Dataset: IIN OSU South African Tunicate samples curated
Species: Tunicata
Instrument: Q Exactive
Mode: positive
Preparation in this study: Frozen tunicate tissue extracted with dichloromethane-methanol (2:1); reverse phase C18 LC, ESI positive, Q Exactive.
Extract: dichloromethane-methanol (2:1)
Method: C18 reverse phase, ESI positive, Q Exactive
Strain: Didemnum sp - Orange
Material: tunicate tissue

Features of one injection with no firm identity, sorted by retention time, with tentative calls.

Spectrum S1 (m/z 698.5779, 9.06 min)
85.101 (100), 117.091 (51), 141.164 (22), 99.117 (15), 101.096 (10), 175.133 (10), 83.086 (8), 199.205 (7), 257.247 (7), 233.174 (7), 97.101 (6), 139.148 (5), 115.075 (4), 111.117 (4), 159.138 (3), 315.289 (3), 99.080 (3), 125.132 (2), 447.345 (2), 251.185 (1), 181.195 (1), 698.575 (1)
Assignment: C37H80NO10+; most likely C37H76O10 as [M+NH4]+. No structure assigned. Estimated probability 0.83.
Peaks: 83.086 C6H11+; 85.101 C6H13+; 97.101 C7H13+; 99.117 C7H15+; 101.096 C6H13O+; 111.117 C8H15+; 115.075 C6H11O2+; 117.091 C6H13O2+; 139.148 C10H19+; 141.164 C10H21+; 175.133 C9H19O3+; 199.205 C13H27O+; 233.174 C12H25O4+; 257.247 C16H33O2+; 698.575 C37H80NO10+ precursor
Structure candidates for C37H76O10 [M+NH4]+, most likely first: 0.19 CCCCCCCCCCOCC(C)OCC(C)OCC(C)OCC(C)OCC(C)OCC(C)OCC(C)OCC(C)OCC(C)O (in silico); 0.81 none of these

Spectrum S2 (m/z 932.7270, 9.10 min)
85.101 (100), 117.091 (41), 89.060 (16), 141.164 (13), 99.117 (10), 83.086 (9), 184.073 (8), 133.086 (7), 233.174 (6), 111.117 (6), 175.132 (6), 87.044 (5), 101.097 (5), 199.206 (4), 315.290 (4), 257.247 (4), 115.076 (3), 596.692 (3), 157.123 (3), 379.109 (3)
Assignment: Small ions: 141.164 C10H21+, 117.091 C6H13O2+, 111.117 C8H15+, 101.097 C6H13O+, 99.117 C7H15+, 89.060 C4H9O2+, 87.044 C4H7O2+, 85.101 C6H13+, 83.086 C6H11+. Often a marker: 89.060 (polyethylene glycol unit); isomers are possible. No confident formula. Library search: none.

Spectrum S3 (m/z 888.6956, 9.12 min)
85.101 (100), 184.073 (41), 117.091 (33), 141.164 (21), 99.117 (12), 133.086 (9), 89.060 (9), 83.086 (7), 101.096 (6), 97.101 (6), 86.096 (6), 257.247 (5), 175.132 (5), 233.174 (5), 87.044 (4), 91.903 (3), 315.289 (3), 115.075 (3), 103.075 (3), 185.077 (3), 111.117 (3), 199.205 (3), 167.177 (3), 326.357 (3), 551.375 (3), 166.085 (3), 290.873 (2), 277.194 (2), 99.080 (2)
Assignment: Small ions: 141.164 C10H21+, 117.091 C6H13O2+, 101.096 C6H13O+, 99.117 C7H15+, 97.101 C7H13+, 89.060 C4H9O2+, 86.096 C5H12N+, 85.101 C6H13+, 83.086 C6H11+. No confident formula. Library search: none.

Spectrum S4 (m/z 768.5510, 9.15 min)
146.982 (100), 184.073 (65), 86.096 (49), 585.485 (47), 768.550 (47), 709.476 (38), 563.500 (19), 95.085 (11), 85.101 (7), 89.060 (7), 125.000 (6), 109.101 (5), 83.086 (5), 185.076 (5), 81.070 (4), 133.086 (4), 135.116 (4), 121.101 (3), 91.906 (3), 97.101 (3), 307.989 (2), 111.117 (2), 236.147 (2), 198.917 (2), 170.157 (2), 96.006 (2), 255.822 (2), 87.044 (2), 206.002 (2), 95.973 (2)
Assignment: C41H80NNaO8P+; most likely C41H80NO8P as [M+Na]+. No structure assigned. Class: Glycerophospholipids. Estimated probability 0.71.
Peaks: 81.070 C6H9+; 83.086 C6H11+; 85.101 C6H13+; 86.096 C5H12N+; 95.085 C7H11+; 109.101 C8H13+; 135.116 C10H15+; 146.982 C2H5NaO4P+; 563.500 C34H68NaO4+; 709.476 C38H71NaO8P+ loss of C3H9N; 768.550 C41H80NNaO8P+ precursor

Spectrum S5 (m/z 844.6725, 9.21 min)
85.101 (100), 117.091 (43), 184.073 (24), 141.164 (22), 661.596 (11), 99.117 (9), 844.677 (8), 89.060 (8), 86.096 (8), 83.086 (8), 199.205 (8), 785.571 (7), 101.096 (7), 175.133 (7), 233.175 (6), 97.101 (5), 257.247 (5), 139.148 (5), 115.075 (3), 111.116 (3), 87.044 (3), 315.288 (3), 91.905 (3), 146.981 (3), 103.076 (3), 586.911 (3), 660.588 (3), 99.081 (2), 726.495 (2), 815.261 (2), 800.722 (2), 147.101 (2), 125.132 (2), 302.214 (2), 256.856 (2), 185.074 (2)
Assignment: Ion formula probably C44H94NO13+. This spectrum alone may not be enough to confirm it. Estimated probability 0.52.
Peaks: 83.086 C6H11+; 85.101 C6H13+; 97.101 C7H13+; 99.117 C7H15+; 101.096 C6H13O+; 117.091 C6H13O2+; 139.148 C10H19+; 141.164 C10H21+; 175.133 C9H19O3+; 184.073 C9H12O4+•; 199.205 C13H27O+; 233.175 C12H25O4+; 257.247 C16H33O2+; 661.596 C39H81O7+; 844.677 C44H94NO13+ precursor

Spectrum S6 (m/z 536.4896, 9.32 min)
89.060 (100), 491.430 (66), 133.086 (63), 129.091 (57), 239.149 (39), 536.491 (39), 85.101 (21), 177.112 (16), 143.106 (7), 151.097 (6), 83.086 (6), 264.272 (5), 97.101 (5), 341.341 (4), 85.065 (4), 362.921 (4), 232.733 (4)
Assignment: C30H66NO6+; most likely C30H62O6 as [M+NH4]+. No structure assigned. Estimated probability 0.87.
Peaks: 83.086 C6H11+; 85.065 C5H9O+; 85.101 C6H13+; 97.101 C7H13+; 129.091 C7H13O2+; 143.106 C8H15O2+; 151.097 C6H15O4+; 239.149 C10H23O6+; 491.430 C28H59O6+ loss of C2H7N; 536.491 C30H66NO6+ precursor
Structure candidates for C30H62O6 [M+NH4]+, most likely first: 0.15 CCCCCCCCCCCCCCCCCCCCOCCOCCOCCOCCOCCO (in silico); 0.85 none of these

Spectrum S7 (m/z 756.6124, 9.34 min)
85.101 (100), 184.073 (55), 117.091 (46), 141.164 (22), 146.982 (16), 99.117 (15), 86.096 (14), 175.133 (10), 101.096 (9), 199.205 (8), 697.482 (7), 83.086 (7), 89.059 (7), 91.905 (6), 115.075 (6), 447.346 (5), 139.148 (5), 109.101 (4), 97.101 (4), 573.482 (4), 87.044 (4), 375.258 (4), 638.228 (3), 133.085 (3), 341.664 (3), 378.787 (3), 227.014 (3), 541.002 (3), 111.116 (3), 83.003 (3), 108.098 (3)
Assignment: Small ions: 141.164 C10H21+, 139.148 C10H19+, 101.096 C6H13O+, 99.117 C7H15+, 89.059 C4H9O2+, 86.096 C5H12N+, 85.101 C6H13+, 83.086 C6H11+. No confident formula. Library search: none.

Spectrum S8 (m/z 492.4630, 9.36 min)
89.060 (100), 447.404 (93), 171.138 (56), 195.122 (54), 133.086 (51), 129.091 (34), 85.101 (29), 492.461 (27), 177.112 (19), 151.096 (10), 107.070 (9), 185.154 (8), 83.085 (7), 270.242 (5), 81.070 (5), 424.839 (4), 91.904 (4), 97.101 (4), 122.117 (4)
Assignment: Tentatively 2-[2-[2-(2-icosoxyethoxy)ethoxy]ethoxy]ethanol, CCCCCCCCCCCCCCCCCCCCOCCOCCOCCOCCO or a related isomer (C28H58O5, [M+NH4]+). Estimated probability 0.50.
Peaks: 81.070 C6H9+; 83.085 C6H11+; 85.101 C6H13+; 107.070 C4H11O3+; 129.091 C7H13O2+; 151.096 C6H15O4+; 171.138 C10H19O2+; 185.154 C11H21O2+; 195.122 C8H19O5+; 270.242 C16H32NO2+; 447.404 C26H55O5+ loss of C2H7N; 492.461 C28H62NO5+ precursor
Structure candidates for C28H58O5 [M+NH4]+, most likely first: 0.50 2-[2-[2-(2-icosoxyethoxy)ethoxy]ethoxy]ethanol, CCCCCCCCCCCCCCCCCCCCOCCOCCOCCOCCO; 0.03 CC(C)CCCC(C)CCCC(C)CCCC(C)CCOCCOCCOCCOCCO (in silico); 0.47 none of these

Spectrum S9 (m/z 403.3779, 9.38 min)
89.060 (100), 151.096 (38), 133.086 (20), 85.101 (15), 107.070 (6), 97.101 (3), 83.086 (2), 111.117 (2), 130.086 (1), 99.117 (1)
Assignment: Tentatively 2-[2-(2-octadecoxyethoxy)ethoxy]ethanol, CCCCCCCCCCCCCCCCCCOCCOCCOCCO or a related isomer (C24H50O4, [M+H]+). Estimated probability 0.59.
Peaks: 85.101 C6H13+; 107.070 C4H11O3+; 151.096 C6H15O4+
Structure candidates for C24H50O4 [M+H]+, most likely first: 0.59 2-[2-(2-octadecoxyethoxy)ethoxy]ethanol, CCCCCCCCCCCCCCCCCCOCCOCCOCCO; 0.04 CC(C)CCCCCCCCCCCCCCCOCCOCCOCCO (in silico); 0.37 none of these

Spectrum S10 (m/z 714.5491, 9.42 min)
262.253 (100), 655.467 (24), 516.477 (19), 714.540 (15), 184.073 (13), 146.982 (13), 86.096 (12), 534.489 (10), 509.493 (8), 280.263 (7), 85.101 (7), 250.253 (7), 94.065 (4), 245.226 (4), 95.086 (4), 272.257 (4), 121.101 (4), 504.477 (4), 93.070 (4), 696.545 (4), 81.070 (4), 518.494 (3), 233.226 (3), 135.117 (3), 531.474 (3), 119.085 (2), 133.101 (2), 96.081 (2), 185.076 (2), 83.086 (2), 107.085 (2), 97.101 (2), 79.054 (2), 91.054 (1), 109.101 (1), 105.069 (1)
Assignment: Candidate ion formulas, none certain: C40H76NO9+, score 0.52. Top candidate: [M+H]+ of C40H75NO9. Under C40H76NO9+: peaks explained: 534.489 C34H64NO3+, 516.477 C34H62NO2+, 509.493 C33H65O3+, 280.263 C18H34NO+, 262.253 C18H32N+, 250.253 C17H32N+, 245.226 C18H29+, 95.086 C7H11+, 94.065 C6H8N+, 86.096 C5H12N+, 85.101 C6H13+. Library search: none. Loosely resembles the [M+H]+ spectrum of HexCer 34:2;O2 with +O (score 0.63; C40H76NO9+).

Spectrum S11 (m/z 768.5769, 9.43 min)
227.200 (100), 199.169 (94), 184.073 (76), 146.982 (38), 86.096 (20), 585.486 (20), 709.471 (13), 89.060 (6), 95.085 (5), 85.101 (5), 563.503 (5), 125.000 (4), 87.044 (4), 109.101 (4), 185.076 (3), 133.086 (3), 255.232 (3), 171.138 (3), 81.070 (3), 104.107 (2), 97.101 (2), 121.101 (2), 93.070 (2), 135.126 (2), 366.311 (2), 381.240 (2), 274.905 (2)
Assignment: Small ions: 95.085 C7H11+, 89.060 C4H9O2+, 86.096 C5H12N+, 85.101 C6H13+. No confident formula. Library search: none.

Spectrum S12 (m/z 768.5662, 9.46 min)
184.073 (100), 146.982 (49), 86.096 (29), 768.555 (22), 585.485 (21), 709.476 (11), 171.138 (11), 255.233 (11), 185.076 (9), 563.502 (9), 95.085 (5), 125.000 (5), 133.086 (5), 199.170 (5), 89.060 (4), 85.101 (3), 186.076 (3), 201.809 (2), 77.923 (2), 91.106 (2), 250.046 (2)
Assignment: Small ions: 171.138 C10H19O2+, 95.085 C7H11+, 86.096 C5H12N+. No confident formula. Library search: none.

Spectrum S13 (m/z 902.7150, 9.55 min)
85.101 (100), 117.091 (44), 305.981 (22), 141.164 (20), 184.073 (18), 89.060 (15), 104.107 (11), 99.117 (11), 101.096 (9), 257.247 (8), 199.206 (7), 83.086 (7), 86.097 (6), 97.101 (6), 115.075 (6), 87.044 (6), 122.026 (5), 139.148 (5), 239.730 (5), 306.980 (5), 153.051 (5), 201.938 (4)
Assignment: Small ions: 141.164 C10H21+, 104.107 C5H14NO+, 101.096 C6H13O+, 99.117 C7H15+, 97.101 C7H13+, 89.060 C4H9O2+, 87.044 C4H7O2+, 85.101 C6H13+, 83.086 C6H11+. No confident formula. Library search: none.

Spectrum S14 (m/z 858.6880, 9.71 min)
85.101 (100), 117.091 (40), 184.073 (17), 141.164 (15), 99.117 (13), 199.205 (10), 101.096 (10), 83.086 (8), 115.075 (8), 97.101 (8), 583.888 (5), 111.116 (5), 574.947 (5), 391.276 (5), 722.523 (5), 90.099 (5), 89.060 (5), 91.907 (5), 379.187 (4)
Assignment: Small ions: 141.164 C10H21+, 117.091 C6H13O2+, 111.116 C8H15+, 101.096 C6H13O+, 99.117 C7H15+, 97.101 C7H13+, 85.101 C6H13+, 83.086 C6H11+. No confident formula. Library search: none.

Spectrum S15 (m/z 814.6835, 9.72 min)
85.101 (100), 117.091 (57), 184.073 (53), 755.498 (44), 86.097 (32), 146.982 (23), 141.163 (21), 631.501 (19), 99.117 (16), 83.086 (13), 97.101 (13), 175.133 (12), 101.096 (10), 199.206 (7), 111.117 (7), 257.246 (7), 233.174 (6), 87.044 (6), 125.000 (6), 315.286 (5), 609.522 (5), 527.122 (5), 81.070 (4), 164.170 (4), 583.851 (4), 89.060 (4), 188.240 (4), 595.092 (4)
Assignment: Small ions: 141.163 C10H21+, 117.091 C6H13O2+, 111.117 C8H15+, 99.117 C7H15+, 97.101 C7H13+, 87.044 C4H7O2+, 86.097 C5H12N+, 85.101 C6H13+, 83.086 C6H11+. No confident formula. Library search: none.

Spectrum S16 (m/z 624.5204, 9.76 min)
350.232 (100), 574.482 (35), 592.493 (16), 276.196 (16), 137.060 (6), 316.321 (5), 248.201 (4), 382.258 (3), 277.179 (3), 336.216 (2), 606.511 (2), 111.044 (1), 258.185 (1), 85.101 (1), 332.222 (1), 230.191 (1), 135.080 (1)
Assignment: Ion formula probably C37H70NO6+. Much of the strong signal is not assigned to this ion.
